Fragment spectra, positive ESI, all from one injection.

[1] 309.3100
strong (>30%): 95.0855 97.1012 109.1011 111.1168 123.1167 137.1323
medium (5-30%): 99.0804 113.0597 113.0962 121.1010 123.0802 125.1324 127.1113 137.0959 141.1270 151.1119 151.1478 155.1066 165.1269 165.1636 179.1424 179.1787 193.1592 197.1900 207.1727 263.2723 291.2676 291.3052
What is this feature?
Small ions: 109.1011 C8H13+, 97.1012 C7H13+, 95.0855 C7H11+. No confident formula. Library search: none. tR 1777 s.

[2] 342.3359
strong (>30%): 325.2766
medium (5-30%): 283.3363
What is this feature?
Best ion formula, uncertain: C21H44NO2+. Much of the strong signal is not assigned to this ion. tR 1831 s.

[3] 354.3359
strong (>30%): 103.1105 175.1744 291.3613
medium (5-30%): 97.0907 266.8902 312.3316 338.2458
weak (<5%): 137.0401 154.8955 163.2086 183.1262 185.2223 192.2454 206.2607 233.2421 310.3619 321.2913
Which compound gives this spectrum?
Best ion formula, uncertain: C22H44NO2+. Much of the strong signal is not assigned to this ion. tR 1805 s.

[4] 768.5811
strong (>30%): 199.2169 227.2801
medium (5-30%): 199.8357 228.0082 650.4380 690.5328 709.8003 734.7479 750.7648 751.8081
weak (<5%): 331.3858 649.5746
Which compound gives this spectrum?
Best ion formula, uncertain: C40H82NO12+. A better scan would help confirm this. Much of the strong signal is not assigned to this ion. tR 1915 s.

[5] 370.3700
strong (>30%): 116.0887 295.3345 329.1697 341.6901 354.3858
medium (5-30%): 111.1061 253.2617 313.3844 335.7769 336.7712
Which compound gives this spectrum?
Best ion formula, uncertain: C23H48NO2+. A better scan would help confirm this. Much of the strong signal is not assigned to this ion. tR 1945 s.

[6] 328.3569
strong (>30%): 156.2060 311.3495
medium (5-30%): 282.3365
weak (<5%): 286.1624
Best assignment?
Best ion formula, uncertain: C21H46NO+. A better scan would help confirm this. Much of the strong signal is not assigned to this ion. tR 1756 s.

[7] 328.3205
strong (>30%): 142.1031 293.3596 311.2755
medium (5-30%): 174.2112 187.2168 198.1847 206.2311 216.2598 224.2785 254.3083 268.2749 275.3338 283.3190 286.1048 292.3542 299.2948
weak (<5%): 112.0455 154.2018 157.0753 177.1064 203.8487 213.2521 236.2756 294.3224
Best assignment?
The ion is C20H42NO2+. Much of the strong signal is not assigned to this ion. tR 1863 s.

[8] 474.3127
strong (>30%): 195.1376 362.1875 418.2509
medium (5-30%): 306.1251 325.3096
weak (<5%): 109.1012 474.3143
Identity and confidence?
Losses from the precursor: C4H8 to 418.2509. Tentative formulas, best first: C28H45NO3P+ 0.10. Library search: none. tR 1878 s.

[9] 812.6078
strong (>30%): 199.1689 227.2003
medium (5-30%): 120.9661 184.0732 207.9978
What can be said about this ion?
Likely CCCCCCCCCCCC(=O)OCCOCCOCCOCCOCCOCCOCCOCCOCCOCCOC(=O)CCCCCCCCC or a close isomer (C42H82O13, [M+NH4]+). Confidence 0.76. tR 1857 s.
Fragment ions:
- 184.0732: C9H12O4+•
- 199.1689: C12H23O2+
- 227.2003: C14H27O2+

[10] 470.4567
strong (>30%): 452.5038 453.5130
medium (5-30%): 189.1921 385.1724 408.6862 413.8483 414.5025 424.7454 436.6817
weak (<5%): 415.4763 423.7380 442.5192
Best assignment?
Best ion formula, uncertain: C29H60NO3+. A better scan would help confirm this. Much of the strong signal is not assigned to this ion. tR 1868 s.

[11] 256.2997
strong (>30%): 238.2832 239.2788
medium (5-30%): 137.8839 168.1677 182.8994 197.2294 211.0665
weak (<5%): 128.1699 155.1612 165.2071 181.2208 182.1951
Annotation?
Best ion formula, uncertain: C17H38N+. Much of the strong signal is not assigned to this ion. tR 1786 s.

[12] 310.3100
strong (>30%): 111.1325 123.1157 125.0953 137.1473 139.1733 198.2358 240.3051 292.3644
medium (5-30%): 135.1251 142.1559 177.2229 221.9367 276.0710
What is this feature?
Best ion formula, uncertain: C20H40NO+. Much of the strong signal is not assigned to this ion. tR 1963 s.

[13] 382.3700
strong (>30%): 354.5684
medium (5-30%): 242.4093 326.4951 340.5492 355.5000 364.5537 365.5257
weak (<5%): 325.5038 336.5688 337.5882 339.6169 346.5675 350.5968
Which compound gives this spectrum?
The ion is C24H48NO2+. A better scan would help confirm this. Much of the strong signal is not assigned to this ion. tR 1838 s.

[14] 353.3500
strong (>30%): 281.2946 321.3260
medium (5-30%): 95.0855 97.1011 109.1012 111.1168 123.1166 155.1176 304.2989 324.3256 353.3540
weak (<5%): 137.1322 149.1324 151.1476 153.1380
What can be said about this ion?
Losses from the precursor: CH4O to 321.3260. Tentative formulas, best first: C22H45N2O+ 0.72. Top candidate: [M+H]+ of C22H44N2O. Under C22H45N2O+: main product ions: 324.3256 C21H42NO+, 321.3260 C21H41N2+, 304.2989 C21H38N+, 281.2946 C18H37N2+, 155.1176 C8H15N2O+, 123.1166 C9H15+, 111.1168 C8H15+, 109.1012 C8H13+, 97.1011 C7H13+, 95.0855 C7H11+. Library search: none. tR 1852 s.

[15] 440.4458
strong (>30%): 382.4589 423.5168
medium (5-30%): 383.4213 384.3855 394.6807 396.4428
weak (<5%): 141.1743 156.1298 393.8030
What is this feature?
Best ion formula, uncertain: C28H58NO2+. A better scan would help confirm this. Much of the strong signal is not assigned to this ion. tR 1851 s.

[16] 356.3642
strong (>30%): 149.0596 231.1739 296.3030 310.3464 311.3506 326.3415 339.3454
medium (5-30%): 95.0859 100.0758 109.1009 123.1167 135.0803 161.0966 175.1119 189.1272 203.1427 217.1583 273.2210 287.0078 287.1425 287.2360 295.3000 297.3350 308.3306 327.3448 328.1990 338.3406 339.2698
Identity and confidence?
Small ions: 123.1167 C9H15+, 109.1009 C8H13+, 95.0859 C7H11+. No confident formula. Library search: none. tR 1933 s.

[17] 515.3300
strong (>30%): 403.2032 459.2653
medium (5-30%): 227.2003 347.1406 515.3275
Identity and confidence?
Ion C31H48O4P+, likely [M+H]+ of C31H47O4P; structure open. Confidence 0.85. tR 1978 s.
Fragment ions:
- 347.1406: C19H24O4P+
- 403.2032: C23H32O4P+
- 459.2653: C27H40O4P+ (loss of C4H8)
- 515.3275: C31H48O4P+ (precursor)

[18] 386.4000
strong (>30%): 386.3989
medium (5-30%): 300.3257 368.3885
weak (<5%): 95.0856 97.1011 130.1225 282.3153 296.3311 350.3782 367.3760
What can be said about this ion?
Best ion formula, uncertain: C24H52NO2+. Confidence 0.74. tR 1833 s.
Fragment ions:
- 130.1225: C7H16NO+
- 282.3153: C19H40N+
- 296.3311: C20H42N+ (loss of C4H10O2)
- 300.3257: C19H42NO+ (loss of C5H10O)
- 350.3782: C24H48N+ (loss of 2 H2O)
- 368.3885: C24H50NO+ (loss of H2O)
- 386.3989: C24H52NO2+ (precursor)

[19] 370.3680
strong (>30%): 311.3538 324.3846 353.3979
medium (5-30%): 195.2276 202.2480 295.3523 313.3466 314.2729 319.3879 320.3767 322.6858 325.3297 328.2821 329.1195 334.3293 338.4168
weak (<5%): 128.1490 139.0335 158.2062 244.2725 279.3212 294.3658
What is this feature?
Best ion formula, uncertain: C23H48NO2+. A better scan would help confirm this. Much of the strong signal is not assigned to this ion. tR 1881 s.

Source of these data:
Organism: Homo sapiens
Mass spectrometer: LTQ Orbitrap Velos
Preparation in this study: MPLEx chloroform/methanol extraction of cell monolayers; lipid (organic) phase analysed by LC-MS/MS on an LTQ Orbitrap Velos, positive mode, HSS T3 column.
Treatment: mock infection
Material: primary human airway epithelial cells
Time: 12 h
Method: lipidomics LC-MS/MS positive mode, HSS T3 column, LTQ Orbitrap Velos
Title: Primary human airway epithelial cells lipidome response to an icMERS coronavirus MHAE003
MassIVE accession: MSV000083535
